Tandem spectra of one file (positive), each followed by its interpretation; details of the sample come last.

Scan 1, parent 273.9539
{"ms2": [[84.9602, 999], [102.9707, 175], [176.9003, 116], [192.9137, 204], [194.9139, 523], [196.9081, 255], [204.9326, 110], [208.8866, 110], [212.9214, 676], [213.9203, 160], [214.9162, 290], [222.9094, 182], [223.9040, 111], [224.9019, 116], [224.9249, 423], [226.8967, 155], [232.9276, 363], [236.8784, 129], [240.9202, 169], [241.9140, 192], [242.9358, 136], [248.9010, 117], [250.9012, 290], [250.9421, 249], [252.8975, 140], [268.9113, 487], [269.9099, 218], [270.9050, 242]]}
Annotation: Likely inorganic or metal-containing ion. Confidence 0.80. tR 665 s.

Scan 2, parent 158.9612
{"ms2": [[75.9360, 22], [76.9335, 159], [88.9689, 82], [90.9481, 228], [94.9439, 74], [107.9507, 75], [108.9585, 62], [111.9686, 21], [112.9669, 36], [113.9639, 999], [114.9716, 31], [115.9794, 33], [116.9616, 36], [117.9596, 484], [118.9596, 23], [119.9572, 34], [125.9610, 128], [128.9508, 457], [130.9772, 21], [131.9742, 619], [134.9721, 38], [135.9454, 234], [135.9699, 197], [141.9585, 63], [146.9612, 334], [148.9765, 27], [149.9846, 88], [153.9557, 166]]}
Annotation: Likely inorganic or metal-containing ion. Confidence 0.80. tR 663 s.

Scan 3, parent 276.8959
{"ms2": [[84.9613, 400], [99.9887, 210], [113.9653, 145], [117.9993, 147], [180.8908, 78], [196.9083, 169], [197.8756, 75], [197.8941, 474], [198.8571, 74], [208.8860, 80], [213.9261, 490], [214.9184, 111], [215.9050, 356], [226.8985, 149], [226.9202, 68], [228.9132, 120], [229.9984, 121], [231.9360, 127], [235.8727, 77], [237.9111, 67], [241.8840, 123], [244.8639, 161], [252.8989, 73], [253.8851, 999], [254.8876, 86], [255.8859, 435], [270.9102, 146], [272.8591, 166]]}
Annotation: Reads as iron adduct ion (FeC5H3NO7S+). Confidence 0.87. tR 666 s.

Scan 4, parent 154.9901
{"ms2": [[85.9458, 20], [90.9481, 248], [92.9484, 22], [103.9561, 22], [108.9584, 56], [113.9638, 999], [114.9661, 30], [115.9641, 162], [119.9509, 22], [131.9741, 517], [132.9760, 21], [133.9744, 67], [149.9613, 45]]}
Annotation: Likely inorganic or metal-containing ion. Confidence 0.80. tR 661 s.

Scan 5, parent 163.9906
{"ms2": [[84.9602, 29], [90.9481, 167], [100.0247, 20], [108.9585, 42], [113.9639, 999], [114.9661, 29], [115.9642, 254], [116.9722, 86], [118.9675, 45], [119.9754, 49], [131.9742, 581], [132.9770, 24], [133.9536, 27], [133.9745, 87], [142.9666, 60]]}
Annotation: Likely inorganic or metal-containing ion. Confidence 0.80. tR 663 s.

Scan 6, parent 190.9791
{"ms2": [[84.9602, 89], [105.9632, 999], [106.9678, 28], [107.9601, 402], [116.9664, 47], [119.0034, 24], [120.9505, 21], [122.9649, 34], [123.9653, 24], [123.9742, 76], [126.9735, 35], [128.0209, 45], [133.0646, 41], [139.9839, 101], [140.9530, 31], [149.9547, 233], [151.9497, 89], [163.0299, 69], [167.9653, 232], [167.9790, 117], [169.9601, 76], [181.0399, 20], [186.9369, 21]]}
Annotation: Likely inorganic or metal-containing ion. Confidence 0.80. tR 666 s.

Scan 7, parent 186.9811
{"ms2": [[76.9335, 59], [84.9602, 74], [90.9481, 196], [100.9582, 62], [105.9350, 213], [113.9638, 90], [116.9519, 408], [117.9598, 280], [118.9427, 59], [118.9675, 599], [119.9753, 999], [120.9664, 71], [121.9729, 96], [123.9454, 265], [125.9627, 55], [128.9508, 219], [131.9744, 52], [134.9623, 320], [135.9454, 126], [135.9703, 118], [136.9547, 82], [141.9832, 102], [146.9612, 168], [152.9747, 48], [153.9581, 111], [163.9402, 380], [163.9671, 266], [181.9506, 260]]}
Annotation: Likely inorganic or metal-containing ion. Confidence 0.80. tR 665 s.

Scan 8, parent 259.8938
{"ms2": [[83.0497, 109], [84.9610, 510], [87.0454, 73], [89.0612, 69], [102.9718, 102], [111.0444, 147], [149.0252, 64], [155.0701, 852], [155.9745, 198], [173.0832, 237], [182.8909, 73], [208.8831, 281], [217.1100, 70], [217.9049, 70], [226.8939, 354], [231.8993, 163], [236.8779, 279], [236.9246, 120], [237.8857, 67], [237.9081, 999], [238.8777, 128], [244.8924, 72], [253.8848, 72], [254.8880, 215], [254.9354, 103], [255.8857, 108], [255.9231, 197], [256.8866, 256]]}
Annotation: Likely inorganic or metal-containing ion. Confidence 0.80. tR 664 s.

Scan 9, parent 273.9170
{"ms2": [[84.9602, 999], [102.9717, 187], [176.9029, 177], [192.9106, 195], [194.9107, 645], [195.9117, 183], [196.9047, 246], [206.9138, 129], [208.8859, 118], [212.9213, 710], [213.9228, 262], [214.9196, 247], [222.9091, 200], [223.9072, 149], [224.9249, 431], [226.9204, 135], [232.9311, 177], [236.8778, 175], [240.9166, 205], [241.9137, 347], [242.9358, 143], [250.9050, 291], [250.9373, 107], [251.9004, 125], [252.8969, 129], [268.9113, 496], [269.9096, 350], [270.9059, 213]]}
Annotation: Likely inorganic or metal-containing ion. Confidence 0.80. tR 663 s.

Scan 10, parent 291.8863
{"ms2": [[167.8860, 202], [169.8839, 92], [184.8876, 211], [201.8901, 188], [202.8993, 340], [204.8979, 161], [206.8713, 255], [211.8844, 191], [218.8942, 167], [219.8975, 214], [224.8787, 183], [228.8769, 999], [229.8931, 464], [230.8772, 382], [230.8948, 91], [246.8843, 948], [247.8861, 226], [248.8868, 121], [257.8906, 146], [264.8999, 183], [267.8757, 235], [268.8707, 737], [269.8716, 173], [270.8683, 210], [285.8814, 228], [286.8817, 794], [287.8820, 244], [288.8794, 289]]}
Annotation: Likely inorganic or metal-containing ion. Confidence 0.80. tR 661 s.

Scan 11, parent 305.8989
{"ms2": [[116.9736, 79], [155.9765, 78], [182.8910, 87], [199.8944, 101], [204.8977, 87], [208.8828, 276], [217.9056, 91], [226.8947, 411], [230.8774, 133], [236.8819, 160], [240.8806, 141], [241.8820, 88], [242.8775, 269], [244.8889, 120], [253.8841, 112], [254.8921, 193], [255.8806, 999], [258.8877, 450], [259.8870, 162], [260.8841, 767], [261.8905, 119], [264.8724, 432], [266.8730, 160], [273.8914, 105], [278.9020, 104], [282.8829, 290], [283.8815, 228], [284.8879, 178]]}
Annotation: Likely inorganic or metal-containing ion. Confidence 0.80. tR 661 s.

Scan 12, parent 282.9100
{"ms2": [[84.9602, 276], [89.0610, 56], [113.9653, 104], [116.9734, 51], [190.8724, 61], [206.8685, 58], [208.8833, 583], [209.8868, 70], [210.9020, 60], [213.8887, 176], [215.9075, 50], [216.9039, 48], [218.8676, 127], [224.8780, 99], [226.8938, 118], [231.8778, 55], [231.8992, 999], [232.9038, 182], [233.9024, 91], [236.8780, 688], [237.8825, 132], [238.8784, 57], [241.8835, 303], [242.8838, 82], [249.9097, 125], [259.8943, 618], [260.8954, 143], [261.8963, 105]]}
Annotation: Likely inorganic or metal-containing ion. Confidence 0.80. tR 665 s.

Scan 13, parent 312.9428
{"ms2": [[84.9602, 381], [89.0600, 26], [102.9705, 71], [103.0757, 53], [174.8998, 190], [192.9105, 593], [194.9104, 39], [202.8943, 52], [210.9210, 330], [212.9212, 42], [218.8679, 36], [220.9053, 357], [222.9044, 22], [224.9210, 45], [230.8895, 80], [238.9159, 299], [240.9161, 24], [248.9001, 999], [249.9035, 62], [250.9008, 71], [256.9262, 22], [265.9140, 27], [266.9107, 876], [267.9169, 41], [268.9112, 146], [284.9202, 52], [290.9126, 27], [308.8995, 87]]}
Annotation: Likely inorganic or metal-containing ion. Confidence 0.80. tR 664 s.

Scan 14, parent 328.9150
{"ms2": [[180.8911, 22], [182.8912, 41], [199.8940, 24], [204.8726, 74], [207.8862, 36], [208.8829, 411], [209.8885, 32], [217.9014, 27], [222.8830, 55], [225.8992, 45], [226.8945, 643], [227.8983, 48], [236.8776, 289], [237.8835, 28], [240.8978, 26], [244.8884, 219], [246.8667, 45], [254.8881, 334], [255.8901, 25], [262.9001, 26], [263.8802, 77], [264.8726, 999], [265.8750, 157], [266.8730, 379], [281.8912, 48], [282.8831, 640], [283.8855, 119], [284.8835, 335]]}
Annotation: Likely inorganic or metal-containing ion. Confidence 0.80. tR 661 s.

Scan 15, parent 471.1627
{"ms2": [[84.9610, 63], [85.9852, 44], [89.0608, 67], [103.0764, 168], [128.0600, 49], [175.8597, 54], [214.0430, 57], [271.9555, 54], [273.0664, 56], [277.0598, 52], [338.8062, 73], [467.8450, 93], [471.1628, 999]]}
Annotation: Ion formula probably C20H32KO10+. This ion alone may not settle the call. tR 660 s.

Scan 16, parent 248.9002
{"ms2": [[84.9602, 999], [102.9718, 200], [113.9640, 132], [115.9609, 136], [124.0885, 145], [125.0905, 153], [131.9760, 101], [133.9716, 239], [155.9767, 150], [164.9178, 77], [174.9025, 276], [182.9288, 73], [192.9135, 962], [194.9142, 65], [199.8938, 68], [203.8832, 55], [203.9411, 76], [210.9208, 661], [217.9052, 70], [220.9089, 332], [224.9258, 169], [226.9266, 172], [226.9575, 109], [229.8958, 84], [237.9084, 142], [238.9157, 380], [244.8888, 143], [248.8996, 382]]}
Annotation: Likely inorganic or metal-containing ion. Confidence 0.80. tR 664 s.

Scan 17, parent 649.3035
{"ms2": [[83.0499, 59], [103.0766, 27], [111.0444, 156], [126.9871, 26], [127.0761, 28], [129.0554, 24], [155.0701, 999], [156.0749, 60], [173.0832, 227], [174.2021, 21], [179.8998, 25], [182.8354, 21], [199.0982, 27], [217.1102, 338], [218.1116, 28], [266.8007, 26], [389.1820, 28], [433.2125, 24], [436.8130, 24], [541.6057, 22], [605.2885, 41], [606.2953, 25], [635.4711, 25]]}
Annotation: Ion formula probably C30H49O15+. Confidence 0.66. tR 660 s.
Peaks: 83.0499 C5H7O+ | 111.0444 C6H7O2+ | 217.1102 C10H17O5+ | 605.2885 C28H45O14+ loss of C2H4O
Possible structures for C30H48O15 [M+H]+ (probability): O=C1CCCCC(=O)OCCOCCOC(=O)CCCCC(=O)OCCOCCOC(=O)CCCCC(=O)OCCOCCO1 (in silico) (0.22) | not listed (0.78)

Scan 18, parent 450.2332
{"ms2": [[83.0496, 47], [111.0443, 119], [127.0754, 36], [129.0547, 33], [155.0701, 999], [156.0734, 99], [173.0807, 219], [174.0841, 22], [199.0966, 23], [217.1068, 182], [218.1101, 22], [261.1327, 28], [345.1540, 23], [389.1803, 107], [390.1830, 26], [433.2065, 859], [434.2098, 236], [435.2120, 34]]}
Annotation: [M+NH4]+ of C20H32O10, probably 1,4,7,14,17,20-hexaoxacyclohexacosane-8,13,21,26-tetrone, O=C1CCCCC(=O)OCCOCCOC(=O)CCCCC(=O)OCCOCCO1. Confidence 0.74. tR 665 s.
Peaks: 83.0496 C5H7O+ | 111.0443 C6H7O2+ | 217.1068 C10H17O5+ | 389.1803 C18H29O9+ loss of C2H7NO | 433.2065 C20H33O10+ loss of NH3
Possible structures for C20H32O10 [M+NH4]+ (probability): 1,4,7,14,17,20-hexaoxacyclohexacosane-8,13,21,26-tetrone, O=C1CCCCC(=O)OCCOCCOC(=O)CCCCC(=O)OCCOCCO1 (0.74) | not listed (0.26)

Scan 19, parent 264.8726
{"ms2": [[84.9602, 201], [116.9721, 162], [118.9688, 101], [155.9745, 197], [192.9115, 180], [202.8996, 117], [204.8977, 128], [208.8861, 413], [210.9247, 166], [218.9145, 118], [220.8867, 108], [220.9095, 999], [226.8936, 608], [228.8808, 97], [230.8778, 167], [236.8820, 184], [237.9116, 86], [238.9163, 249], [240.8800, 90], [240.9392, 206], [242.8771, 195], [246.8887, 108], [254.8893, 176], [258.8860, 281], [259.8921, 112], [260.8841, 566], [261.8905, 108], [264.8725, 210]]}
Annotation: Likely inorganic or metal-containing ion. Confidence 0.80. tR 662 s.

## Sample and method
Species: Homo sapiens
Instrument: Q Exactive
Study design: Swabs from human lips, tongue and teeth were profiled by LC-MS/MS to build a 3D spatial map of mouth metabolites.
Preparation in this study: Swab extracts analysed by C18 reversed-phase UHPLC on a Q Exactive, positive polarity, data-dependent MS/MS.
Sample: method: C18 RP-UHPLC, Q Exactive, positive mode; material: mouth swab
Data set: 3DMouth - A spatial analysis of the human mouth metabolites
Repository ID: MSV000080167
